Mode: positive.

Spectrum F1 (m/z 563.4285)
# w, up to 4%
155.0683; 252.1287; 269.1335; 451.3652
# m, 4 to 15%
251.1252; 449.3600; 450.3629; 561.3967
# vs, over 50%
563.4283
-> Fragments: 251.1252 C12H20NaO4+, 155.0683 C6H12NaO3+. C32H60NaO6+; most likely C32H60O6 as [M+Na]+. No structure assigned. Estimated probability 0.76. RT = 426 s

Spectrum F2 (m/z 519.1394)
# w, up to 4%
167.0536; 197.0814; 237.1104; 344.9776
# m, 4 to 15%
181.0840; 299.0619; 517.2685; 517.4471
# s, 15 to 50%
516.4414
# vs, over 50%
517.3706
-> Likely siloxane background ion. This scan alone may not settle the call. Estimated probability 0.93. RT = 428 s

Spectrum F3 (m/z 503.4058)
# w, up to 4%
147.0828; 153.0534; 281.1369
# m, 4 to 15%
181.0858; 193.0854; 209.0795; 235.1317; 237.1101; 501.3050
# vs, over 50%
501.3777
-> Tentative composition C30H56NaO4+. This scan alone may not settle the call. Some main peaks are unassigned, so the spectrum may be mixed. RT = 430 s

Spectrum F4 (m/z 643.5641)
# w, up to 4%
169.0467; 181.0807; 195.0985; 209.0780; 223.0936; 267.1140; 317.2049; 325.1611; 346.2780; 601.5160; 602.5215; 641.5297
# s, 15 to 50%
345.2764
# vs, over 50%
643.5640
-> Neutral losses: C3H6 to 601.5160. C40H76NaO4+; most likely C40H76O4 as [M+Na]+. No structure assigned. This scan alone may not settle the call. Estimated probability 0.86. RT = 441 s.
Ranked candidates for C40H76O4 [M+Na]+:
- 0.36 10-nonadecanoyloxyhenicos-11-enoic acid, CCCCCCCCCC=CC(CCCCCCCCC(=O)O)OC(=O)CCCCCCCCCCCCCCCCCC
- 0.64 not listed

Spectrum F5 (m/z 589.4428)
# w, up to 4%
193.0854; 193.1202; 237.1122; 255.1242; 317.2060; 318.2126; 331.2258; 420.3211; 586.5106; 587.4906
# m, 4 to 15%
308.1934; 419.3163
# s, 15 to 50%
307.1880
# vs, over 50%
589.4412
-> Assigned ions: 419.3163 C26H43O4+, 307.1880 C16H28NaO4+, 237.1122 C13H17O4+, 193.1202 C10H18NaO2+, 193.0854 C11H13O3+. C34H62NaO6+; most likely C34H62O6 as [M+Na]+. No structure assigned. Likely class: Fatty Acyls. Estimated probability 0.79. RT = 447 s

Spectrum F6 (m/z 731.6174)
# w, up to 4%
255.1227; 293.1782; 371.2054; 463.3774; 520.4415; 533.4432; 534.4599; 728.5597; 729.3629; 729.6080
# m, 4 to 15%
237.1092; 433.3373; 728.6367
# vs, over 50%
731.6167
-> Tentative composition C44H84NaO6+. This scan alone may not settle the call. RT = 462 s

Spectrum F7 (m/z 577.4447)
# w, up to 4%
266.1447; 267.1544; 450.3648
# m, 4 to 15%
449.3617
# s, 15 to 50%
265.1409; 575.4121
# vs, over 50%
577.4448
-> C33H62NaO6+; most likely C33H62O6 as [M+Na]+. No structure assigned. This scan alone may not settle the call. Estimated probability 0.72. RT = 465 s

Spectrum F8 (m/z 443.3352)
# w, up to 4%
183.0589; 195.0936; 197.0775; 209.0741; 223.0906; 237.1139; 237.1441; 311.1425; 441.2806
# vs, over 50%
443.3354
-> Likely siloxane background ion. This scan alone may not settle the call. Estimated probability 0.93. RT = 465 s

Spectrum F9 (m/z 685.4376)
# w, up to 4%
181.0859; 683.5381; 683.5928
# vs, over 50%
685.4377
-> Composition C42H63NaO4P+; not identified further. This ion alone may not settle the call. RT = 467 s

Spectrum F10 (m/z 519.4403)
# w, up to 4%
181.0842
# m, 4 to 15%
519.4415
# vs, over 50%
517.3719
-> Tentative composition C31H60NaO4+. This ion alone may not settle the call. Some main peaks are unassigned, so the spectrum may be mixed. RT = 476 s

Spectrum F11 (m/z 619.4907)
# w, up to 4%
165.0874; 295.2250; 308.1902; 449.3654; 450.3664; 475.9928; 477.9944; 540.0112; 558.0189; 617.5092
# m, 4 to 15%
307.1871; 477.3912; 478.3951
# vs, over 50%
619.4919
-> Tentative composition C36H68NaO6+. This scan alone may not settle the call. Estimated probability 0.73. RT = 477 s

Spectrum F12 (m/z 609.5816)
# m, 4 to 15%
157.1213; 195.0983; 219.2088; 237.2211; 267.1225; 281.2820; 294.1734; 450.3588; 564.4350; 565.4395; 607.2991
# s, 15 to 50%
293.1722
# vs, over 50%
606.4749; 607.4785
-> Assigned ions: 237.2211 C16H29O+, 157.1213 C9H17O2+. Tentative composition C39H77O4+. Some main peaks are unassigned, so the spectrum may be mixed. RT = 490 s

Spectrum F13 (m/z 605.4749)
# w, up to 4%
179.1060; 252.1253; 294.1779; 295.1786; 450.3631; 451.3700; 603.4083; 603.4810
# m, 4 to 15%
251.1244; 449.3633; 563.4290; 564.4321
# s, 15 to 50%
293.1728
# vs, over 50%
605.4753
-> Assigned ions: 563.4290 C32H60NaO6+, 449.3633 C28H49O4+, 293.1728 C15H26NaO4+, 251.1244 C12H20NaO4+. Tentative composition C35H66NaO6+. Estimated probability 0.59. RT = 492 s

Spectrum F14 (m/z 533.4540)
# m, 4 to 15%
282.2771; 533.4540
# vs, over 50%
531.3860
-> Tentative composition C32H62NaO4+. This scan alone may not settle the call. Some main peaks are unassigned, so the spectrum may be mixed. RT = 492 s

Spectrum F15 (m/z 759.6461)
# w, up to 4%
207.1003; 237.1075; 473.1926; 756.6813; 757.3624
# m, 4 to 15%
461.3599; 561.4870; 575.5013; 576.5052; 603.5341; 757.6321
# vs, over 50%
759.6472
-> Tentative composition C46H88NaO6+. RT = 493 s

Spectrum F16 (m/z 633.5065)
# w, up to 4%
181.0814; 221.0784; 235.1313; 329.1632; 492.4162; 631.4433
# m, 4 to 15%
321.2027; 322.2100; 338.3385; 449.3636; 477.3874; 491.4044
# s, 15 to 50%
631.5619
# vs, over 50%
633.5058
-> Tentative composition C37H70NaO6+. This scan alone may not settle the call. RT = 494 s

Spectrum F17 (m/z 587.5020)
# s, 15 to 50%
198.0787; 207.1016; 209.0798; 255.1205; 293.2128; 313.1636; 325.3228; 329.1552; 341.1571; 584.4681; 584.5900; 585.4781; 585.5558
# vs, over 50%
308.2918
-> Tentative composition C36H68NaO4+. This ion alone may not settle the call. Some main peaks are unassigned, so the spectrum may be mixed. RT = 502 s

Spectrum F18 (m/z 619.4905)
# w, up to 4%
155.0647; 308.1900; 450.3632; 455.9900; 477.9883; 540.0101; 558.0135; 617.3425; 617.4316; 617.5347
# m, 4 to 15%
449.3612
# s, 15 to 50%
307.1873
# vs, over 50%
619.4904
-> C36H68NaO6+; most likely C36H68O6 as [M+Na]+. No structure assigned. This scan alone may not settle the call. Estimated probability 0.78. RT = 509 s

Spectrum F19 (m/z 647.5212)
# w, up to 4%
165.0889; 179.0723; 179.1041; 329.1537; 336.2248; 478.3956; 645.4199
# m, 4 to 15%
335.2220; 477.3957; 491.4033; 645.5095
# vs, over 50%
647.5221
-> Tentative composition C38H72NaO6+. This scan alone may not settle the call. RT = 510 s

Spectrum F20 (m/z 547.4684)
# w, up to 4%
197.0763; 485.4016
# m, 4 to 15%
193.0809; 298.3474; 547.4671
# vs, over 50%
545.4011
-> Tentative composition C33H64NaO4+. This ion alone may not settle the call. Some main peaks are unassigned, so the spectrum may be mixed. RT = 511 s

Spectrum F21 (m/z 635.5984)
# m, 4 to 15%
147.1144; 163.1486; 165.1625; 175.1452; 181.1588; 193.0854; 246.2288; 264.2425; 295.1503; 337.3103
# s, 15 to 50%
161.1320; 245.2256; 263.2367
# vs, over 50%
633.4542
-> Assigned ions: 263.2367 C18H31O+, 245.2256 C18H29+, 161.1320 C12H17+. Composition C41H79O4+; not identified further. RT = 514 s

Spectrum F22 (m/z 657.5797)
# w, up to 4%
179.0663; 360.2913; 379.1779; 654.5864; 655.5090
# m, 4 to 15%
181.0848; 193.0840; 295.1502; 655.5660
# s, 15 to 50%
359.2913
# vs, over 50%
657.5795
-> Tentatively 9-[(Z)-icos-11-enoyl]oxyhenicosanoic acid, CCCCCCCCC=CCCCCCCCCCC(=O)OC(CCCCCCCCCCCC)CCCCCCCC(=O)O or a related isomer (C41H78O4, [M+Na]+). Likely class: Fatty Acyls. This ion alone may not settle the call. Estimated probability 0.51. RT = 516 s

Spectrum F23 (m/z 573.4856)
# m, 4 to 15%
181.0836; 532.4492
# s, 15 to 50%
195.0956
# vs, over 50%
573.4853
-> Tentative composition C35H66NaO4+. This scan alone may not settle the call. RT = 521 s

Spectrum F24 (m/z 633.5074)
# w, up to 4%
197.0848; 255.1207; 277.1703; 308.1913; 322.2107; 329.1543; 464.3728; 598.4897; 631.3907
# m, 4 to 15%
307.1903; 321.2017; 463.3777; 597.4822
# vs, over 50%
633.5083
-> Tentative composition C37H70NaO6+. This scan alone may not settle the call. Estimated probability 0.70. RT = 527 s

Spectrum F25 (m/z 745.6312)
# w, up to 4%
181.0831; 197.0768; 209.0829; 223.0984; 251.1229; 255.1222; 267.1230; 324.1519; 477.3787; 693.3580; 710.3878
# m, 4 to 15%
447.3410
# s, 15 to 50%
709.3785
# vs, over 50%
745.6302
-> Tentative composition C45H86NaO6+. This scan alone may not settle the call. RT = 529 s

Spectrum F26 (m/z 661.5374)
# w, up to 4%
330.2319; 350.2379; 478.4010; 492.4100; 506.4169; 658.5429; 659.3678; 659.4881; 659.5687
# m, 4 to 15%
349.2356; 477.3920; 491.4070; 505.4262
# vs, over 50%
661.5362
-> Tentative composition C39H74NaO6+. RT = 530 s

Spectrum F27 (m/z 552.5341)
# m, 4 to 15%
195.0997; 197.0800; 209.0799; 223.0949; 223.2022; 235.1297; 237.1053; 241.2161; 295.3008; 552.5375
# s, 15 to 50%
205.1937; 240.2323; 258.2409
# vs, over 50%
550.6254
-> Fragment formulas: 241.2161 C15H29O2+, 240.2323 C15H30NO+, 205.1937 C15H25+. Tentative composition C35H70NO3+. RT = 542 s

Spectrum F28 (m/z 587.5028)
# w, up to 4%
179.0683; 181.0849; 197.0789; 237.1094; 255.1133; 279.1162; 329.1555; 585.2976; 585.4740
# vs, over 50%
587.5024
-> Tentative composition C36H68NaO4+. This scan alone may not settle the call. RT = 544 s

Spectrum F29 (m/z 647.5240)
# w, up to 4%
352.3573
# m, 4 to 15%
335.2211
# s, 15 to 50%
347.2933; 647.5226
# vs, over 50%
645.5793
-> Tentative composition C38H72NaO6+. This scan alone may not settle the call. RT = 546 s

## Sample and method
MS platform: maXis
Preparation in this study: Chemically synthesized acyl ester mixtures; LC-MS/MS on Bruker maXis HD Q-ToF, Kinetex polar C18 column, water/acetonitrile with 0.1% formic acid gradient, positive mode.
Run details: material: synthetic acyl ester mixture with fatty acid C20:0; method: LC-MS/MS, maXis Q-ToF, positive mode; run type: standard
Dataset: Synthetic mixtures of acyl esters
Tags: acyl esters, lipid
